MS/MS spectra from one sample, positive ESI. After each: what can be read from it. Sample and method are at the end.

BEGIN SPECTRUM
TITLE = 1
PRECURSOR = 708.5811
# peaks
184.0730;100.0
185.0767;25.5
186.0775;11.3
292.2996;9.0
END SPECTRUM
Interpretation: A weak lead: PC O-31:0, C39H80NO7P, [M+H]+. What was isolated is the M+2 isotope of that ion. Eluted at 54.3 min.

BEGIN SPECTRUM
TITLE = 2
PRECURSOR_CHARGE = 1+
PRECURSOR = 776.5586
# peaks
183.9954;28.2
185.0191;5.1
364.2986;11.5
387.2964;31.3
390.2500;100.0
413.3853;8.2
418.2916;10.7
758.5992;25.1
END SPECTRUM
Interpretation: Best ion formula, uncertain: C45H79NO7P+. This scan alone may not settle the call. Eluted at 55.2 min.

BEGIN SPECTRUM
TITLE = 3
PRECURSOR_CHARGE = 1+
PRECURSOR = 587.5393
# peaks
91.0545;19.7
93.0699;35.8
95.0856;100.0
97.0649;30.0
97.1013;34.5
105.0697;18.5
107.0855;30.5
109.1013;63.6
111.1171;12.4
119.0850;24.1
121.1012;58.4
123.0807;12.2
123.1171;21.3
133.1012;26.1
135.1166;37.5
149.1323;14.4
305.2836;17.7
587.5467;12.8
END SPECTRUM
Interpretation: Best ion formula, uncertain: C39H71O3+. Eluted at 56.6 min.
Peak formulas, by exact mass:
- 91.0545: C7H7+
- 93.0699: C7H9+
- 95.0856: C7H11+
- 97.0649: C6H9O+
- 97.1013: C7H13+
- 105.0697: C8H9+
- 107.0855: C8H11+
- 109.1013: C8H13+
- 111.1171: C8H15+
- 119.0850: C9H11+
- 121.1012: C9H13+
- 123.0807: C8H11O+
- 123.1171: C9H15+
- 133.1012: C10H13+
- 135.1166: C10H15+
- 149.1323: C11H17+
- 305.2836: C21H37O+
- 587.5467: precursor

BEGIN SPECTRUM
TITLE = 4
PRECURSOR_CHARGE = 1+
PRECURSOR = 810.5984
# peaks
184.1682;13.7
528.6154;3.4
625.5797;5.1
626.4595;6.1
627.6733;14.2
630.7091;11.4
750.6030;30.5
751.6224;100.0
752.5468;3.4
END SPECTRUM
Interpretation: The ion is C46H85NO8P+. This scan alone may not settle the call. Some main peaks are unassigned, so the spectrum may be mixed. Eluted at 54.7 min.

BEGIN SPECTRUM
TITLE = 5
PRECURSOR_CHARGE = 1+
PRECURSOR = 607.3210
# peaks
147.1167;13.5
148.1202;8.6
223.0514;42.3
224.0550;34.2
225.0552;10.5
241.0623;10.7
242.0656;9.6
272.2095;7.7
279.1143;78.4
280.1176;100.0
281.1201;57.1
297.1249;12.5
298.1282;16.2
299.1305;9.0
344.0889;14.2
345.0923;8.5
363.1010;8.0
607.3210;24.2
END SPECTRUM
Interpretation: Best ion formula, uncertain: C33H51O6P2+. What was isolated is the M+2 isotope of that ion. Eluted at 55.6 min.

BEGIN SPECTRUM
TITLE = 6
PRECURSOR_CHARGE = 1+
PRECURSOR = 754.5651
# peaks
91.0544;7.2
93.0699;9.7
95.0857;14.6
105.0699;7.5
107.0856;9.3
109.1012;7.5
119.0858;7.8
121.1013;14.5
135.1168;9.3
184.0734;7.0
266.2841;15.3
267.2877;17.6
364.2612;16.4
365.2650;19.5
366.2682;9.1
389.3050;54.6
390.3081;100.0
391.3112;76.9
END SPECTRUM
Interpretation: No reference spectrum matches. Formula: undetermined. By mass alone: 135.1168 C10H15+, 121.1013 C9H13+, 119.0858 C9H11+, 109.1012 C8H13+, 107.0856 C8H11+, 105.0699 C8H9+, 95.0857 C7H11+, 93.0699 C7H9+, 91.0544 C7H7+. Eluted at 56.0 min.

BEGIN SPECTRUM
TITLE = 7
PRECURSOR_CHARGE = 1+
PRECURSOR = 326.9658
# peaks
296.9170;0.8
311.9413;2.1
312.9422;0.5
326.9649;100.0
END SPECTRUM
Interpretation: Reads as inorganic or metal-containing ion. This scan alone may not settle the call. Eluted at 53.6 min.

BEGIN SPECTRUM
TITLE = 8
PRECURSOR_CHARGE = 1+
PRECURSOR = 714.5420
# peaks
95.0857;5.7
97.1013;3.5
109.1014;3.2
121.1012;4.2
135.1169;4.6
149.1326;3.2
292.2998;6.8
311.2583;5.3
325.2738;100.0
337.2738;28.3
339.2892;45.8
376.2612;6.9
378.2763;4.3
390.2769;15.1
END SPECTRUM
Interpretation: Ion C40H77NO7P+, likely [M+H]+ of C40H76NO7P; structure open. Eluted at 55.2 min.
Peak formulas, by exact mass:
- 95.0857: C7H11+
- 121.1012: C9H13+
- 135.1169: C10H15+
- 292.2998: C20H38N+
- 311.2583: C19H35O3+
- 325.2738: C20H37O3+
- 337.2738: C21H37O3+
- 339.2892: C21H39O3+
- 376.2612: C19H39NO4P+
- 378.2763: C19H41NO4P+
- 390.2769: C20H41NO4P+

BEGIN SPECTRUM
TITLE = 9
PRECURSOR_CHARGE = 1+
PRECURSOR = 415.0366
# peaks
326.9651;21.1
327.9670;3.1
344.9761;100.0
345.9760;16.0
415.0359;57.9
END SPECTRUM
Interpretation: Reads as inorganic or metal-containing ion. Eluted at 53.6 min.

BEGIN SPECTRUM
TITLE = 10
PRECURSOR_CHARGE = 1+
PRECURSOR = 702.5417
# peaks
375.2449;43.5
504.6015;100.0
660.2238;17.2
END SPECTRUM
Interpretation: The ion is C39H77NO7P+. This scan alone may not settle the call. Some main peaks are unassigned, so the spectrum may be mixed. Eluted at 56.1 min.

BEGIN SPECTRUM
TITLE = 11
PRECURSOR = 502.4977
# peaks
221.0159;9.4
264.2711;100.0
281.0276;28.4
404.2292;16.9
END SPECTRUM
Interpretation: Best ion formula, uncertain: C34H64NO+. This ion alone may not settle the call. Eluted at 54.2 min.

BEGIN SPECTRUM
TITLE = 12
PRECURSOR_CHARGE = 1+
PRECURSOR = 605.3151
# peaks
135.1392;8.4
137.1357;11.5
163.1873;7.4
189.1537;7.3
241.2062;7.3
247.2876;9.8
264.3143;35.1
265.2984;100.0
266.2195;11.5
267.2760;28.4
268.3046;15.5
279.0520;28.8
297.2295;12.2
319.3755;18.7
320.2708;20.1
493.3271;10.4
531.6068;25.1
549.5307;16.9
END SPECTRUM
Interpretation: The ion is C33H51O6P2+. This scan alone may not settle the call. Eluted at 55.5 min.

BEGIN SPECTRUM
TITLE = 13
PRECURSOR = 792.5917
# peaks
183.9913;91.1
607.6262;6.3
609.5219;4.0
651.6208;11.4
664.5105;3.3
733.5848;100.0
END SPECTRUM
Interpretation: Best ion formula, uncertain: C46H83NO7P+. This scan alone may not settle the call. Eluted at 54.1 min.

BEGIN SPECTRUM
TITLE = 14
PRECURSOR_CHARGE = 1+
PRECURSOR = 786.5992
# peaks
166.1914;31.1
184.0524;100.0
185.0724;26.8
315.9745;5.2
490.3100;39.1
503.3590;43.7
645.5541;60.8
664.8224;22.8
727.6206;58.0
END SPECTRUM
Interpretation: Best ion formula, uncertain: C44H85NO8P+. Eluted at 53.8 min.

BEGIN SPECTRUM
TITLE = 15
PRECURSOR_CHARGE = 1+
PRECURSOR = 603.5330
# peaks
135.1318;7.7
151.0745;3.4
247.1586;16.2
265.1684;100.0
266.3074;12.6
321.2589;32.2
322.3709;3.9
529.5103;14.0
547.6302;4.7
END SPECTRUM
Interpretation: The ion is C39H71O4+. This scan alone may not settle the call. Eluted at 54.8 min.

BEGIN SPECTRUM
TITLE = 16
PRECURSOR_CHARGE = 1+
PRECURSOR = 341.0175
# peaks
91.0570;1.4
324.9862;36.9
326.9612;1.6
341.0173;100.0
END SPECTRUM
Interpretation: Reads as inorganic or metal-containing ion. This scan alone may not settle the call. Eluted at 53.7 min.

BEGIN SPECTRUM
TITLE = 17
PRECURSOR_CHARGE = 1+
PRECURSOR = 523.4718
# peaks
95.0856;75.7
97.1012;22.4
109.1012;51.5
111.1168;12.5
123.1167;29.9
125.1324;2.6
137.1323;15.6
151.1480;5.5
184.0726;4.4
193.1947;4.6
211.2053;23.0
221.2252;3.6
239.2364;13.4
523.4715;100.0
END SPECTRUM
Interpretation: Best ion formula, uncertain: C33H63O4+. Eluted at 56.6 min.
Peak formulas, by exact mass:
- 95.0856: C7H11+
- 97.1012: C7H13+
- 109.1012: C8H13+
- 111.1168: C8H15+
- 123.1167: C9H15+
- 137.1323: C10H17+
- 151.1480: C11H19+
- 193.1947: C14H25+
- 211.2053: C14H27O+
- 239.2364: C16H31O+
- 523.4715: precursor

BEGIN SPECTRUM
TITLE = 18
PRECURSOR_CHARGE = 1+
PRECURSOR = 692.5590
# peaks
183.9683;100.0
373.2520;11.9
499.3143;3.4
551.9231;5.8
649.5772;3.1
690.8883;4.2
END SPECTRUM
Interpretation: Best ion formula, uncertain: C38H79NO7P+. This scan alone may not settle the call. Some main peaks are unassigned, so the spectrum may be mixed. Eluted at 53.9 min.

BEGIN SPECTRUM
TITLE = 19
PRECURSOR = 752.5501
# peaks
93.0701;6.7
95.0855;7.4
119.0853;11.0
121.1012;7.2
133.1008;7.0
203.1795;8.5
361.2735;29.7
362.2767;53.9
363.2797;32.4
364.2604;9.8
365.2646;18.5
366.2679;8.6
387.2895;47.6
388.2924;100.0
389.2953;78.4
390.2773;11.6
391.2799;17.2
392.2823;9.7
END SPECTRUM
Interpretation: Best ion formula, uncertain: C43H77NO7P+. What was isolated is the M+2 isotope of that ion. Eluted at 53.8 min.

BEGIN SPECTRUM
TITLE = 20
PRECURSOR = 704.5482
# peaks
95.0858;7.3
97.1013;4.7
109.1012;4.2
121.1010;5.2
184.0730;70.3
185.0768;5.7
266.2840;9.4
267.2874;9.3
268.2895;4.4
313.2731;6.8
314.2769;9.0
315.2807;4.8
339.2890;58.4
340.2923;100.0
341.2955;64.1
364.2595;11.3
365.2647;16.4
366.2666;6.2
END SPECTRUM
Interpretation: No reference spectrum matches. Formula: undetermined. By mass alone: 121.1010 C9H13+, 95.0858 C7H11+. Eluted at 56.2 min.

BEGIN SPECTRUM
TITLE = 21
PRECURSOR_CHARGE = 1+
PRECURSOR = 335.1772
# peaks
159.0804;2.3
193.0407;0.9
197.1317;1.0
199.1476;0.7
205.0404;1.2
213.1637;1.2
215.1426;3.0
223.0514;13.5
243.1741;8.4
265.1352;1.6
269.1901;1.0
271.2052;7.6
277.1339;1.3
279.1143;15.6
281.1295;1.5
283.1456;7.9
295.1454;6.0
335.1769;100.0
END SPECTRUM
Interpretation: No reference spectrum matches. Ranked ion formulas (unconfirmed): C20H28ClO2+ (98% of fragment height). Neutral losses: C4H8 to 279.1143. Eluted at 55.7 min.

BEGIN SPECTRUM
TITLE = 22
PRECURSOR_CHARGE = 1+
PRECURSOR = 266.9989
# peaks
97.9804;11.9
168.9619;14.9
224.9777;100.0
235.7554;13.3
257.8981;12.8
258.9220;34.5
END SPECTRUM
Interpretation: Reads as inorganic or metal-containing ion. This scan alone may not settle the call. Eluted at 53.7 min.

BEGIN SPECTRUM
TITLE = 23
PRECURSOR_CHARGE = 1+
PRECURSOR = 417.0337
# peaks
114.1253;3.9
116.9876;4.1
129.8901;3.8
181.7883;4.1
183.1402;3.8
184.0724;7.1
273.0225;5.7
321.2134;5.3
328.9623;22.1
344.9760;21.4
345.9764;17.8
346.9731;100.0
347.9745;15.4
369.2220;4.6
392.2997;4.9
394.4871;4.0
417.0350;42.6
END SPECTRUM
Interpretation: Reads as inorganic or metal-containing ion. Eluted at 53.7 min.

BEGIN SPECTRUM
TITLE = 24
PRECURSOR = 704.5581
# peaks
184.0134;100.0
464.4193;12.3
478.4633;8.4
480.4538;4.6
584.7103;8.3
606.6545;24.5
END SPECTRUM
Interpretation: Best ion formula, uncertain: C39H79NO7P+. This scan alone may not settle the call. Eluted at 53.8 min.
Peak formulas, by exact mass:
- 478.4633: C31H60NO2+

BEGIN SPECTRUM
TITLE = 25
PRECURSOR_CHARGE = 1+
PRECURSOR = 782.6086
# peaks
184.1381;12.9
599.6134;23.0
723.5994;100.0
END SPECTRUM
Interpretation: Best ion formula, uncertain: C45H85NO7P+. This scan alone may not settle the call. Eluted at 55.8 min.

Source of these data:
Source: Homo sapiens
Acquired on: LTQ Orbitrap Velos
Preparation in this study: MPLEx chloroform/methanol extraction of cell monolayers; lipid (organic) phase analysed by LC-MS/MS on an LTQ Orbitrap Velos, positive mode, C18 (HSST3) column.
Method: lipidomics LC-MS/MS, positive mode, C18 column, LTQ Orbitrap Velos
Material: cultured lung cells, lipid extract
Extract: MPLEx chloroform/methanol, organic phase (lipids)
Treatment: mock infection
Time: 12 h
Strain: Calu-3
Data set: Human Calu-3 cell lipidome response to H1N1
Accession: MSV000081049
